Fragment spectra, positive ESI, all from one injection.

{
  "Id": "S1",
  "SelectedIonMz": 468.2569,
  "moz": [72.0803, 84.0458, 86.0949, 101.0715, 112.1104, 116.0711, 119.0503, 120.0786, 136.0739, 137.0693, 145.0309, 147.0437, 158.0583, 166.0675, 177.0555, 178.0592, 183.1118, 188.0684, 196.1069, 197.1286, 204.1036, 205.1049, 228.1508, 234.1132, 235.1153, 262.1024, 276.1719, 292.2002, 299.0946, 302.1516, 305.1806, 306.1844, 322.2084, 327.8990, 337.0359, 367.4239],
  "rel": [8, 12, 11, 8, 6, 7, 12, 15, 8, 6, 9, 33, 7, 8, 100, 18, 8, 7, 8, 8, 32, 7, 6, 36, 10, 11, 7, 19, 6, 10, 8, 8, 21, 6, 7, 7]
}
[M+H]+ of C26H33N3O5; a weak lead is COc1cc(C=CC(=O)NCCCN(CCCCN)C(=O)C=Cc2ccc(O)cc2)ccc1O or something close to it. RT = 203 s.
Chance of each structure for C26H33N3O5 [M+H]+: COc1cc(C=CC(=O)NCCCN(CCCCN)C(=O)C=Cc2ccc(O)cc2)ccc1O, p=0.14; COc1cc(C=CC(=O)N(CCCCN)CCCNC(=O)C=Cc2ccc(O)cc2)ccc1O, p=0.09; COc1cc(C=CC(=O)NCCCNCCCCNC(=O)C=Cc2ccc(O)cc2)ccc1O, p=0.04; COc1cc(C=CC(=O)N(CCCN)CCCCNC(=O)C=Cc2ccc(O)cc2)ccc1O, p=0.03; COc1cc(C=CC(=O)NCCCCNCCCNC(=O)C=Cc2ccc(O)cc2)ccc1O, p=0.03; not listed, p=0.67
Peak assignments: 72.0803 C4H10N+; 84.0458 C4H6NO+; 86.0949 C5H12N+; 101.0715 C4H9N2O+; 112.1104 C7H14N+; 116.0711 C5H10NO2+; 119.0503 C8H7O+; 120.0786 C8H10N+; 136.0739 C8H10NO+; 137.0693 C7H9N2O+; 147.0437 C9H7O2+; 158.0583 C10H8NO+; 177.0555 C10H9O3+; 183.1118 C9H15N2O2+; 188.0684 C11H10NO2+; 196.1069 C9H14N3O2+; 197.1286 C10H17N2O2+; 228.1508 C14H18N3+; 234.1132 C13H16NO3+; 292.2002 C16H26N3O2+; 306.1844 C21H24NO+; 322.2084 C17H28N3O3+

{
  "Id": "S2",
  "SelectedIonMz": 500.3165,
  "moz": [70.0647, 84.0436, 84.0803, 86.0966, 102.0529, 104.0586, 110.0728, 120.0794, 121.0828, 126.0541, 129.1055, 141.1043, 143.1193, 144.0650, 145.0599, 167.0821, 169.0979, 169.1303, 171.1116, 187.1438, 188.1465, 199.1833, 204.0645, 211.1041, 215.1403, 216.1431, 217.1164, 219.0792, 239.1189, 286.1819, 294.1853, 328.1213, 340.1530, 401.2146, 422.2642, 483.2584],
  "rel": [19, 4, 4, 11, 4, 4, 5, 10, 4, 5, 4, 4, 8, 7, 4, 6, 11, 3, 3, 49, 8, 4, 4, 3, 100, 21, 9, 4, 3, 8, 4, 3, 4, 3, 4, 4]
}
Likely formula C23H41N5O7 ([M+H]+, ion C23H42N5O7+). RT = 178 s.
Peak assignments: 70.0647 C4H8N+; 84.0436 C4H6NO+; 86.0966 C5H12N+; 120.0794 C8H10N+; 126.0541 C6H8NO2+; 144.0650 C6H10NO3+; 145.0599 C5H9N2O3+; 167.0821 C8H11N2O2+; 169.0979 C8H13N2O2+; 187.1438 C9H19N2O2+; 217.1164 C9H17N2O4+

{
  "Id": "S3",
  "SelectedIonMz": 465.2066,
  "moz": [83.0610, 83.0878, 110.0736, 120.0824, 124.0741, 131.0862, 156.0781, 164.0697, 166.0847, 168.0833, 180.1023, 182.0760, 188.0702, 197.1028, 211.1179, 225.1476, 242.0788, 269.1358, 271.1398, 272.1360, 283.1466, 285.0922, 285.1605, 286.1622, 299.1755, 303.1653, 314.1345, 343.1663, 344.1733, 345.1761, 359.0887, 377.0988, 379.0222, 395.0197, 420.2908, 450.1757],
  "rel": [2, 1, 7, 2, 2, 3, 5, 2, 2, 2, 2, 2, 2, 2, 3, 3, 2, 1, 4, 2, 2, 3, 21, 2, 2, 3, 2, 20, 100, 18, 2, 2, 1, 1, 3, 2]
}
Likely formula C24H30N2O6 ([M+Na]+, ion C24H30N2NaO6+). Likely class: Cinnamic acids and derivatives. Another ion of the same compound would help confirm this. RT = 234 s

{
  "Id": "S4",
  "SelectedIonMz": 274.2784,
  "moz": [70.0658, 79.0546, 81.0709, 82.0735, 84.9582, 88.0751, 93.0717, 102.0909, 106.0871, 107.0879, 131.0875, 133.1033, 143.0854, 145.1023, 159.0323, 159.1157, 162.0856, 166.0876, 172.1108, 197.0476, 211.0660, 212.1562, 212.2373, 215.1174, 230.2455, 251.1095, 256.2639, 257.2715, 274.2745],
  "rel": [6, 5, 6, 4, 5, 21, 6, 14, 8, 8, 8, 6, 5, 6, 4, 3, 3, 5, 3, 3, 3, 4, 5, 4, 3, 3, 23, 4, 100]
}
Best ion formula, uncertain: C16H36NO2+. A better scan would help confirm this. RT = 315 s.
Chance of each structure: Lauryldiethanolamine, CCCCCCCCCCCCN(CCO)CCO as [M+H]+, p=0.11; Palmitic acid, CCCCCCCCCCCCCCCC(=O)O as [M+NH4]+, p=0.06; not listed, p=0.83
Peak assignments: 70.0658 C4H8N+; 79.0546 C6H7+; 81.0709 C6H9+; 88.0751 C4H10NO+; 102.0909 C5H12NO+; 106.0871 C4H12NO2+; 212.2373 C14H30N+; 230.2455 C14H32NO+; 256.2639 C16H34NO+; 274.2745 C16H36NO2+ (precursor)

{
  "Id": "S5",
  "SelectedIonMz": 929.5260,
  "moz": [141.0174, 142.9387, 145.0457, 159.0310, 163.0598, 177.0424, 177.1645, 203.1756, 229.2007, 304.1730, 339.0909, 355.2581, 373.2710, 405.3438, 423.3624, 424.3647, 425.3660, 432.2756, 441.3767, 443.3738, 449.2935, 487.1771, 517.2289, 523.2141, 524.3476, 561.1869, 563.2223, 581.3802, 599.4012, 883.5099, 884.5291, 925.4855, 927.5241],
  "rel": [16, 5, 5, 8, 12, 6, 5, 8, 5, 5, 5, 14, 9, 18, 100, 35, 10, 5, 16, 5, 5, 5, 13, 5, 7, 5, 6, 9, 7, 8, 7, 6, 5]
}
Best ion formula, uncertain: C51H77O15+. RT = 275 s.
Peak assignments: 141.0174 C6H5O4+; 163.0598 C6H11O5+; 177.1645 C13H21+; 339.0909 C12H19O11+; 355.2581 C24H35O2+; 373.2710 C24H37O3+; 423.3624 C30H47O+; 443.3738 C26H51O5+; 517.2289 C24H37O12+; 523.2141 C26H35O11+; 883.5099 C50H75O13+

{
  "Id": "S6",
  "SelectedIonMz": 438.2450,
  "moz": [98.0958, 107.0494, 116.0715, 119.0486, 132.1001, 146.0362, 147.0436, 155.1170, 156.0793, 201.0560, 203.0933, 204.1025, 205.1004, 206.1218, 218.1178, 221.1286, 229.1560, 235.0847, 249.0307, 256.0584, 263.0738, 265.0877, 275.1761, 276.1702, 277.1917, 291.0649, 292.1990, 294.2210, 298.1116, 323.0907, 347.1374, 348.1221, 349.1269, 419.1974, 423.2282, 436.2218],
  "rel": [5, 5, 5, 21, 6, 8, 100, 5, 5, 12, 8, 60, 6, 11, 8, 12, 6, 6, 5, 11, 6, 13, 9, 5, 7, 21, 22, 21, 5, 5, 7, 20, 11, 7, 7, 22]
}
[M+H]+ of C25H31N3O4; a weak lead is Dicoumaroyl Spermidine, O=C(C=Cc1ccc(O)cc1)NCCCCNCCCNC(=O)C=Cc1ccc(O)cc1 or something close to it. A better scan would help confirm this. RT = 196 s.
Chance of each structure for C25H31N3O4 [M+H]+: Dicoumaroyl Spermidine, O=C(C=Cc1ccc(O)cc1)NCCCCNCCCNC(=O)C=Cc1ccc(O)cc1, p=0.43; O=C1CC(c2ccc(O)cc2)NCCCN(C(=O)C=Cc2ccc(O)cc2)CCCCN1, p=0.07; O=C1CC(c2ccc(O)cc2)NCCCCN(C(=O)C=Cc2ccc(O)cc2)CCCN1 (in silico), p=0.03; not listed, p=0.47
Peak assignments: 98.0958 C6H12N+; 107.0494 C7H7O+; 116.0715 C5H10NO2+; 119.0486 C8H7O+; 132.1001 C6H14NO2+; 147.0436 C9H7O2+; 155.1170 C8H15N2O+; 156.0793 C11H10N+; 204.1025 C12H14NO2+; 205.1004 C16H13+; 218.1178 C13H16NO2+; 235.0847 C15H11N2O+; 256.0584 C14H10NO4+; 292.1990 C16H26N3O2+; 294.2210 C21H28N+

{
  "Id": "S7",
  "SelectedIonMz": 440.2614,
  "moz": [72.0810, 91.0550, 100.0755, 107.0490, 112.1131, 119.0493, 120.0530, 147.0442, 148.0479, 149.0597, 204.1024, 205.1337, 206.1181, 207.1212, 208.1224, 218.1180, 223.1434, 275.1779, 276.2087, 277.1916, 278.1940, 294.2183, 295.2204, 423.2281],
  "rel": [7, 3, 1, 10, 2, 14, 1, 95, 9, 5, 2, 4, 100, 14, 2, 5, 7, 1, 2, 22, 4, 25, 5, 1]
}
Likely formula C25H33N3O4 ([M+H]+, ion C25H34N3O4+). A better scan would help confirm this. RT = 191 s.
Chance of each structure for C25H33N3O4 [M+H]+: O=C(C=Cc1ccc(O)cc1)NCCCCNCCCNC(=O)CCc1ccc(O)cc1 (in silico), p=0.07; NCCCCN(CCCNC(=O)CCc1ccc(O)cc1)C(=O)C=Cc1ccc(O)cc1 (in silico), p=0.06; not listed, p=0.87
Peak assignments: 72.0810 C4H10N+; 107.0490 C7H7O+; 119.0493 C8H7O+; 147.0442 C9H7O2+; 149.0597 C9H9O2+; 205.1337 C12H17N2O+; 206.1181 C12H16NO2+; 218.1180 C13H16NO2+; 223.1434 C12H19N2O2+

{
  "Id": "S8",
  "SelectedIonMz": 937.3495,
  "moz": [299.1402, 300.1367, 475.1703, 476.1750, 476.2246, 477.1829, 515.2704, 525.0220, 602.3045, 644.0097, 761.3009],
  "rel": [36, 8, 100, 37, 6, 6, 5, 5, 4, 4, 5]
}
[M+H]+ of C45H52N4O18; a weak lead is Bilirubin diglucuronide, C=CC1=C(C)C(=Cc2[nH]c(Cc3[nH]c(C=C4NC(=O)C(C)=C4C=C)c(C)c3CCC(=O)OC3OC(C(=O)O)C(O)C(O)C3O)c(CCC(=O)OC3OC(C(=O)O)C(O)C(O)C3O)c2C)NC1=O or something close to it. Likely class: Tetrapyrroles and derivatives. RT = 287 s.
Chance of each structure for C45H52N4O18 [M+H]+: Bilirubin diglucuronide, C=CC1=C(C)C(=Cc2[nH]c(Cc3[nH]c(C=C4NC(=O)C(C)=C4C=C)c(C)c3CCC(=O)OC3OC(C(=O)O)C(O)C(O)C3O)c(CCC(=O)OC3OC(C(=O)O)C(O)C(O)C3O)c2C)NC1=O, p=0.30; C=CC1=C(C)C(OC(=O)C2OC(O)C(O)C(O)C2O)=NC1=Cc1[nH]c(Cc2[nH]c(C=C3N=C(OC(=O)C4OC(O)C(O)C(O)C4O)C(C=C)=C3C)c(C)c2CCC(=O)O)c(CCC(=O)O)c1C, p=0.04; not listed, p=0.66

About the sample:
Organism: Homo sapiens
Mass spectrometer: maXis
Preparation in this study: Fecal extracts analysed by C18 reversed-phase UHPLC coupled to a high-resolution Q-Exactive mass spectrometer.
Clinical group: ulcerative colitis
Material: feces
Title: IBD Severity Part 2 Human Samples
Keywords: Human, IBD, Fecal, Serum
Accession: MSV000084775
